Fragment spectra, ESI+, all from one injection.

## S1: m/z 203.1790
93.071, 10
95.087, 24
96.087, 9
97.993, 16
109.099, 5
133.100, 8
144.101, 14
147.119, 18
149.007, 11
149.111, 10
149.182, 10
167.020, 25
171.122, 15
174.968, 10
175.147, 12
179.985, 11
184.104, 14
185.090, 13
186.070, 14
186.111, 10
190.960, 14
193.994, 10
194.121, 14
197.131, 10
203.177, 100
Composition C15H23+; not identified further. This scan alone may not settle the call. Much of the strong signal is not assigned to this ion. Elutes at 426 s.

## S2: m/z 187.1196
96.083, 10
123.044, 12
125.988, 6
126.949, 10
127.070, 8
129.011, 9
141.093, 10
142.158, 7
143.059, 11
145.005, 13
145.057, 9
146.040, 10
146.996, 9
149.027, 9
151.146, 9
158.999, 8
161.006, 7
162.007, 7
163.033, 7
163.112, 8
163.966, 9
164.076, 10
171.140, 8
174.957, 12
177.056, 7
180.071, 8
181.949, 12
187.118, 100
Best ion formula, uncertain: C10H16N2Na+. This ion alone may not settle the call. Elutes at 264 s.

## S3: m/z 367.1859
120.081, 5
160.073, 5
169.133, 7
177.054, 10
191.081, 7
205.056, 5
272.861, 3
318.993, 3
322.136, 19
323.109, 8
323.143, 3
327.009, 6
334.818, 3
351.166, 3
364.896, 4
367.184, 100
Composition C18H27N2O6+; not identified further. This scan alone may not settle the call. Elutes at 45 s.

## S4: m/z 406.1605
76.019, 3
81.068, 7 = C6H9+
117.033, 5 = C8H5O+
130.051, 2
141.097, 3
145.025, 21
146.041, 2
149.061, 7
156.097, 3
157.061, 2
162.019, 3
174.097, 4
176.105, 3
177.000, 2
177.053, 100 = C10H9O3+
178.058, 5
179.045, 2
229.149, 2
233.024, 5
233.056, 2
259.069, 2
259.108, 23 = C19H15O+ (loss of C5H9NO4)
260.112, 5
261.113, 3
277.120, 5 = C19H17O2+ (loss of C5H7NO3)
308.089, 2
314.129, 2
406.162, 13 = precursor
Best ion formula, uncertain: C24H24NO5+. This scan alone may not settle the call. Estimated probability 0.82. Elutes at 98 s.

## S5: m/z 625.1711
85.028, 34 = C4H5O2+
129.049, 5
147.067, 20
148.075, 6
153.015, 26
177.054, 34 = C10H9O3+
203.039, 6 = C4H11O9+
248.039, 5
261.115, 6
263.059, 14 = C6H15O11+
281.062, 5
285.036, 8 = C15H9O6+
301.081, 7
303.085, 98 = C16H15O6+
304.086, 11
316.058, 5
317.014, 6 = C11H9O11+
317.065, 100 = C16H13O7+
318.071, 7
345.099, 5
377.040, 6
413.114, 8
449.142, 26 = C22H25O10+ (loss of C6H8O6)
450.162, 6
465.132, 18
479.121, 10 = C22H23O12+ (loss of C6H10O4)
611.192, 14
622.017, 9
Best ion formula, uncertain: C28H33O16+. Estimated probability 0.67. Elutes at 162 s.

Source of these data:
Species: Citrus sinensis
Mass spectrometer: maXis 4G
Study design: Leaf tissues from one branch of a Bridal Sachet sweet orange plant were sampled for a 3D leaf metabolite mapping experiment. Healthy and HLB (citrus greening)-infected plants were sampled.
Material: leaf
Extract: ethanol (100%)
Study: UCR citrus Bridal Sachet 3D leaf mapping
Keywords: citrus, orange, HLB, greening, leaf
Accession: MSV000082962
